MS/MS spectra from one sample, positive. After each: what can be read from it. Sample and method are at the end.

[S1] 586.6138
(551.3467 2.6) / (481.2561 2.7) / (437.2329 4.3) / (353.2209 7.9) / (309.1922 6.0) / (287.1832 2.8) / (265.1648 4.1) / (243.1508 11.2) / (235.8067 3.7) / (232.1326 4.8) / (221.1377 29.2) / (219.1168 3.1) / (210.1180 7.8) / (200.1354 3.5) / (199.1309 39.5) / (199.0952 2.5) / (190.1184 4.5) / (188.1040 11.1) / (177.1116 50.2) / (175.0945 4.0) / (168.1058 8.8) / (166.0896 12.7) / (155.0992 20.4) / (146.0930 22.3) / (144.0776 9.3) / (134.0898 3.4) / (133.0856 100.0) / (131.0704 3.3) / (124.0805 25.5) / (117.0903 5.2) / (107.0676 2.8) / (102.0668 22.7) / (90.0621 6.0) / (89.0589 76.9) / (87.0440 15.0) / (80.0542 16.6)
Low-mass fragments fit 89.0589 C4H9O2+, 87.0440 C4H7O2+. No formula scored well. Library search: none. RT = 254 s

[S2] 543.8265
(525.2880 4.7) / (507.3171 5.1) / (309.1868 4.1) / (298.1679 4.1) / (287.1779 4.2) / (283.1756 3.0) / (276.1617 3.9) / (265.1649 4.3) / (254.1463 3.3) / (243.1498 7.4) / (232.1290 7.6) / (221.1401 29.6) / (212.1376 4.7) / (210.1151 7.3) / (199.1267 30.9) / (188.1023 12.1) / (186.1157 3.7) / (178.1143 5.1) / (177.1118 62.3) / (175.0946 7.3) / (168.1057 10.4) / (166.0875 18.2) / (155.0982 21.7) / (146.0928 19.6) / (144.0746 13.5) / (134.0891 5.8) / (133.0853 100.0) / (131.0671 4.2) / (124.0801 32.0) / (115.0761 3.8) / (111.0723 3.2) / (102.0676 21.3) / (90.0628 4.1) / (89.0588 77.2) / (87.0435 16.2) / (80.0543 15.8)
Low-mass fragments fit 89.0588 C4H9O2+, 87.0435 C4H7O2+. No formula scored well. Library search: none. RT = 250 s

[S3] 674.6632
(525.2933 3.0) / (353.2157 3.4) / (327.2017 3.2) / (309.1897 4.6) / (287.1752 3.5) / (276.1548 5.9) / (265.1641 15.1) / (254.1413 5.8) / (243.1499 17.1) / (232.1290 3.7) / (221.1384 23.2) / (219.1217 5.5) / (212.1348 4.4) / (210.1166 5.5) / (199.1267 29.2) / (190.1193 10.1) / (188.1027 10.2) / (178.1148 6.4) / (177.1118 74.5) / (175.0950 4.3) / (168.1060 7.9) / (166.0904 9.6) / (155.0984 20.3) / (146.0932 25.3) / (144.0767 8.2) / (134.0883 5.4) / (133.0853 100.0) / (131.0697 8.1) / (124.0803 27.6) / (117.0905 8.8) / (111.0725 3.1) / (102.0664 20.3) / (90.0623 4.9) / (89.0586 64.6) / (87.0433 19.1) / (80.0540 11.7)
Low-mass fragments fit 89.0586 C4H9O2+, 87.0433 C4H7O2+. No formula scored well. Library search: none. RT = 259 s

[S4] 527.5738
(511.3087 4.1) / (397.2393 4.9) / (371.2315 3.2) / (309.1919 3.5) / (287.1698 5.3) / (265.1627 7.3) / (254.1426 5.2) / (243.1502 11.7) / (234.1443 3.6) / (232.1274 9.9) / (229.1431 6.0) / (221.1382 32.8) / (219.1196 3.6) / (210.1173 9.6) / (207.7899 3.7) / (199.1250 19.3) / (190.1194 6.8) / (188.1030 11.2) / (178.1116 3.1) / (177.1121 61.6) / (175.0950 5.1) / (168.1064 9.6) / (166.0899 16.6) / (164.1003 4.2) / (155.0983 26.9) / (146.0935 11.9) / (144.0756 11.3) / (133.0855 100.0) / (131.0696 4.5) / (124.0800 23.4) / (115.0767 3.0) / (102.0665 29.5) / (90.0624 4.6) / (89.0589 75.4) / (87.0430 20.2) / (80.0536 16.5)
Low-mass fragments fit 144.0756 C5H10N3O2+, 89.0589 C4H9O2+, 87.0430 C4H7O2+. No formula scored well. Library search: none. RT = 249 s

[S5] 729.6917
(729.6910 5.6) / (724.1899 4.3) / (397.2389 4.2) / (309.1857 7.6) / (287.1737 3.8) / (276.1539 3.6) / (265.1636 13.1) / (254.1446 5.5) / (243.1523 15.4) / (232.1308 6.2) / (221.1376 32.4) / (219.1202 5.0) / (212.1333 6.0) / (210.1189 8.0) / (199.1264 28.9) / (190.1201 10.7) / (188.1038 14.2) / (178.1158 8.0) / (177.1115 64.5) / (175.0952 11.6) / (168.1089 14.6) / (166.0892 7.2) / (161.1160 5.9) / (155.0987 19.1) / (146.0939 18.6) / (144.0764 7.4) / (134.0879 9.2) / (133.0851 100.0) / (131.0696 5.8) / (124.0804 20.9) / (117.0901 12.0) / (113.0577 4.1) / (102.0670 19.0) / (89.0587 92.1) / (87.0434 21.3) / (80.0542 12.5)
Low-mass fragments fit 89.0587 C4H9O2+, 87.0434 C4H7O2+. No formula scored well. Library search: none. RT = 262 s

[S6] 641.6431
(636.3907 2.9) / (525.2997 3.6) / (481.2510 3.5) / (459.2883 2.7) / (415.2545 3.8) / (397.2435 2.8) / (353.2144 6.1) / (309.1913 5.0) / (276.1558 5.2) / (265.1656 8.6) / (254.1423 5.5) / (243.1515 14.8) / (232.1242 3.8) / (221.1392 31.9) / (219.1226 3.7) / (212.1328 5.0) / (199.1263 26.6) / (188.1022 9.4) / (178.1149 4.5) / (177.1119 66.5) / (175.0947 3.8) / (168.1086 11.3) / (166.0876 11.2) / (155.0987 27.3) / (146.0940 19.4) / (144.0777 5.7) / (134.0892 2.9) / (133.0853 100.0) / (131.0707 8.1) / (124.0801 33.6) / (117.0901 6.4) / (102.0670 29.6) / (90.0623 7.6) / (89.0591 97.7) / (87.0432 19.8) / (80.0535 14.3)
Low-mass fragments fit 131.0707 C6H11O3+, 89.0591 C4H9O2+, 87.0432 C4H7O2+. No formula scored well. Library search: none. RT = 257 s

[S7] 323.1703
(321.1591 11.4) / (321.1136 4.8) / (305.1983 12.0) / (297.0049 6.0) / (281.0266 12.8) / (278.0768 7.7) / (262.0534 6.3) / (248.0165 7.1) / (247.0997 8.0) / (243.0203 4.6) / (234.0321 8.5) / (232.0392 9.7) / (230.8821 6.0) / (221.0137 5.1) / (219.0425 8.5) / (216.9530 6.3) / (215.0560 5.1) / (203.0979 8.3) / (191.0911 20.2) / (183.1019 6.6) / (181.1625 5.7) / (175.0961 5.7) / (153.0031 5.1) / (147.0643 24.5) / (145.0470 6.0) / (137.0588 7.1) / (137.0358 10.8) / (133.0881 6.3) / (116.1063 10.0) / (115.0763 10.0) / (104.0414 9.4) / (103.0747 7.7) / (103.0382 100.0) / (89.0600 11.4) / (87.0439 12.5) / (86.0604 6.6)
Best ion formula, uncertain: C14H27O8+. (p = 0.69). RT = 149 s.
Peaks:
  87.0439 = C4H7O2+
  89.0600 = C4H9O2+
  103.0382 = C4H7O3+
  103.0747 = C5H11O2+
  137.0588 = C8H9O2+ (C6H18O6 lost)
  147.0643 = C6H11O4+ (C8H16O4 lost)
  153.0031 = C3H5O7+ (C11H22O lost)
  175.0961 = C8H15O4+ (C6H12O4 lost)
  191.0911 = C8H15O5+ (C6H12O3 lost)

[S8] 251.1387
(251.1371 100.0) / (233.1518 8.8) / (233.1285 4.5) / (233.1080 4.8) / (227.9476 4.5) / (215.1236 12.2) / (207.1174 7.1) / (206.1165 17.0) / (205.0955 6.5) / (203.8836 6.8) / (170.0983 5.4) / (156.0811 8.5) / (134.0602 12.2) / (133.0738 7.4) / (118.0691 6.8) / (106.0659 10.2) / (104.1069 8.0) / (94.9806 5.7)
C13H19N2O3+; most likely C13H18N2O3 as [M+H]+. No structure assigned. (p = 0.82). RT = 141 s.
Peaks:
  104.1069 = C5H14NO+ (C8H5NO2 lost)
  106.0659 = C7H8N+ (C6H11NO3 lost)
  134.0602 = C8H8NO+ (C5H11NO2 lost)
  156.0811 = C11H10N+ (C2H9NO3 lost)
  205.0955 = C11H13N2O2+ (C2H6O lost)
  206.1165 = C12H16NO2+ (CH3NO lost)
  233.1285 = C13H17N2O2+ (H2O lost)
  251.1371 = precursor

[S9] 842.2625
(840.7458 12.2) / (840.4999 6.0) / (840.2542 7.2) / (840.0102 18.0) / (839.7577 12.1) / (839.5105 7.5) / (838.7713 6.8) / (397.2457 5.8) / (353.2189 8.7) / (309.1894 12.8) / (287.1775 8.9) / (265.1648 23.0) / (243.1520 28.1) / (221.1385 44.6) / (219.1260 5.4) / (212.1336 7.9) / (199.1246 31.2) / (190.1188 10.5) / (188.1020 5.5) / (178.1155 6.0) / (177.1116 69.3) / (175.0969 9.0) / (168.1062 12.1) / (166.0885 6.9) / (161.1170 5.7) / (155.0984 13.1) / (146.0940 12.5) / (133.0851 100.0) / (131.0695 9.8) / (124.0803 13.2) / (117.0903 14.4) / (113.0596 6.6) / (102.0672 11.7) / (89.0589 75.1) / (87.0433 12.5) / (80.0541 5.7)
Low-mass fragments fit 89.0589 C4H9O2+, 87.0433 C4H7O2+. No formula scored well. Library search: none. RT = 268 s

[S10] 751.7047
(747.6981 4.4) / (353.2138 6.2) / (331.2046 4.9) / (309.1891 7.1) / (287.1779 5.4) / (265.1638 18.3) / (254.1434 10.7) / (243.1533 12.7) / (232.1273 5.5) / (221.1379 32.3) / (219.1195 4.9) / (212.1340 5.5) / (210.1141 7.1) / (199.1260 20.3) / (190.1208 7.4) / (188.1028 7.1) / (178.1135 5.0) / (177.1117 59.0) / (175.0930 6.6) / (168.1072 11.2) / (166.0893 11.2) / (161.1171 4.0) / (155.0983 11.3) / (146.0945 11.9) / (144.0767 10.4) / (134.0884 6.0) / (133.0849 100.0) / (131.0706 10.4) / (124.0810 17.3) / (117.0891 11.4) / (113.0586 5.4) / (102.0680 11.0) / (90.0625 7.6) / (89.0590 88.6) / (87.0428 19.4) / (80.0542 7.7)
Low-mass fragments fit 131.0706 C6H11O3+, 89.0590 C4H9O2+. No formula scored well. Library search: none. RT = 263 s

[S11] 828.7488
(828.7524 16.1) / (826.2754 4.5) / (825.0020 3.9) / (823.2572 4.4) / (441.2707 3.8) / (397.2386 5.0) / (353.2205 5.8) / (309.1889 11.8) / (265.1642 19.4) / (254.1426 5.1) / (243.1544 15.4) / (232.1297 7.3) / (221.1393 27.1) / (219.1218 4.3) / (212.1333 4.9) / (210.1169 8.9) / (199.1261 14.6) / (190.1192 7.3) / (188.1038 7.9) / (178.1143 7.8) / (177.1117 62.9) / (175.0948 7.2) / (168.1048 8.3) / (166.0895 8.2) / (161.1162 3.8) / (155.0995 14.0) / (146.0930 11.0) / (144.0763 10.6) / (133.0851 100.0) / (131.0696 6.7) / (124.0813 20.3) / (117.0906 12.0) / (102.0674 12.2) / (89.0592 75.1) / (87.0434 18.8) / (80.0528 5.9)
Low-mass fragments fit 89.0592 C4H9O2+, 87.0434 C4H7O2+. No formula scored well. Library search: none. RT = 266 s

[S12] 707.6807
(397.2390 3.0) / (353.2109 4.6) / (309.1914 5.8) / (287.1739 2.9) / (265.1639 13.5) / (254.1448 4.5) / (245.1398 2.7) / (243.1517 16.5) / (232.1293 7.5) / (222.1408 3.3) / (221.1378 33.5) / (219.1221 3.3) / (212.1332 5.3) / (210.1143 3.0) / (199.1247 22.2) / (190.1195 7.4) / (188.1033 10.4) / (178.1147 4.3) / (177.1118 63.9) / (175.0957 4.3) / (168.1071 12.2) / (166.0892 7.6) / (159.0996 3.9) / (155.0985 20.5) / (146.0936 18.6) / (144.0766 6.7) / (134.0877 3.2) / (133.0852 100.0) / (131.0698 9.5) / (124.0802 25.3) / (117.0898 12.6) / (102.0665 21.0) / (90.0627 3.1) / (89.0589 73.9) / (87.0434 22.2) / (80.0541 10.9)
Low-mass fragments fit 89.0589 C4H9O2+, 87.0434 C4H7O2+. No formula scored well. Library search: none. RT = 261 s

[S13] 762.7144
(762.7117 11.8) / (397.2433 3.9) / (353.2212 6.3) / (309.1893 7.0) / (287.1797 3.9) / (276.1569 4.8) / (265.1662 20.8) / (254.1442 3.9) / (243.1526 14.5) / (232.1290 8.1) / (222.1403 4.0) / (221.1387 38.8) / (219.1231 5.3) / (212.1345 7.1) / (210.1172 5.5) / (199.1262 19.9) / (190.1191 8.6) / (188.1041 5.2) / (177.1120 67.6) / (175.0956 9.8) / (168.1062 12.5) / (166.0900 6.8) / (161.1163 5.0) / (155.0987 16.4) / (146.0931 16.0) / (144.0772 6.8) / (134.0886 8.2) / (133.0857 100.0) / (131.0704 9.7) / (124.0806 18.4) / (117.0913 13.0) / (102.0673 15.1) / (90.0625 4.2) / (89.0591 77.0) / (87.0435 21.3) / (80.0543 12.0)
Low-mass fragments fit 131.0704 C6H11O3+, 117.0913 C6H13O2+, 89.0591 C4H9O2+, 87.0435 C4H7O2+. No formula scored well. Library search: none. RT = 264 s

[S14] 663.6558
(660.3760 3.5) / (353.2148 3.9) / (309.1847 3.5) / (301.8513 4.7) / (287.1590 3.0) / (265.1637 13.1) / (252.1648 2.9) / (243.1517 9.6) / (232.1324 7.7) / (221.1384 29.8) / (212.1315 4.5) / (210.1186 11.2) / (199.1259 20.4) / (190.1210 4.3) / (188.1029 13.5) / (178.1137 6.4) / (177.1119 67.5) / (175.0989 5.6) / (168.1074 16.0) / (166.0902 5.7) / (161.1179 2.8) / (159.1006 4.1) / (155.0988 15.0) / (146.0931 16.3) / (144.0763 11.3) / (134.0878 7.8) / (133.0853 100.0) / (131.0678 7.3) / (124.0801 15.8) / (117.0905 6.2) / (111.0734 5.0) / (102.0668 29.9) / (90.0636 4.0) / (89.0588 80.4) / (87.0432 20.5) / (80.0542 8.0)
Low-mass fragments fit 89.0588 C4H9O2+, 87.0432 C4H7O2+. No formula scored well. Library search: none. RT = 258 s

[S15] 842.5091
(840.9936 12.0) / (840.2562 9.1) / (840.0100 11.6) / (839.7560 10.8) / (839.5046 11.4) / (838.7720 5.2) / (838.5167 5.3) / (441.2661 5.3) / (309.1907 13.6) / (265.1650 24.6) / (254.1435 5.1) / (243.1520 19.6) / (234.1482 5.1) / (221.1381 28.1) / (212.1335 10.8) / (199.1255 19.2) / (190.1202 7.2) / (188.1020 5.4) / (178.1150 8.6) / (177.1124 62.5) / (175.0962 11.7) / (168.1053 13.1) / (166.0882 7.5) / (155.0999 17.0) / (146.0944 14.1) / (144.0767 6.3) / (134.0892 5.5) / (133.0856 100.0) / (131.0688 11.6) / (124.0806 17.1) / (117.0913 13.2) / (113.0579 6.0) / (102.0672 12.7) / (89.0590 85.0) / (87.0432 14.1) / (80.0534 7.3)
Low-mass fragments fit 117.0913 C6H13O2+, 89.0590 C4H9O2+, 87.0432 C4H7O2+. No formula scored well. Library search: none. RT = 267 s

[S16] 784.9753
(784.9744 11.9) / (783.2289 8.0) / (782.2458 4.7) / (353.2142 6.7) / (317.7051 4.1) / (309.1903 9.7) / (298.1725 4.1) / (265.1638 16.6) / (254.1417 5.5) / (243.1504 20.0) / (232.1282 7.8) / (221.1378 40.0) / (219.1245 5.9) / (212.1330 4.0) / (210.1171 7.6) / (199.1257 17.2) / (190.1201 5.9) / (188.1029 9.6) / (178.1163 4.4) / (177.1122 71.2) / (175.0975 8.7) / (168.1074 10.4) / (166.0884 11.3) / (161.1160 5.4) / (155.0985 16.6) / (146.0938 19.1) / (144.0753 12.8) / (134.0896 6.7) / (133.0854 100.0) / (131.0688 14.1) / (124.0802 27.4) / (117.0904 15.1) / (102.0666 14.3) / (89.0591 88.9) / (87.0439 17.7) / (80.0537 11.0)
Low-mass fragments fit 89.0591 C4H9O2+, 87.0439 C4H7O2+. No formula scored well. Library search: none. RT = 264 s

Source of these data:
Source: Homo sapiens
Instrument: maXis
Study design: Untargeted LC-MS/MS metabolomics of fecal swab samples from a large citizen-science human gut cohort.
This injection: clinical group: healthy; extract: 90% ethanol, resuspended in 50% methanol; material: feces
Study: AmericanGut3K dataset
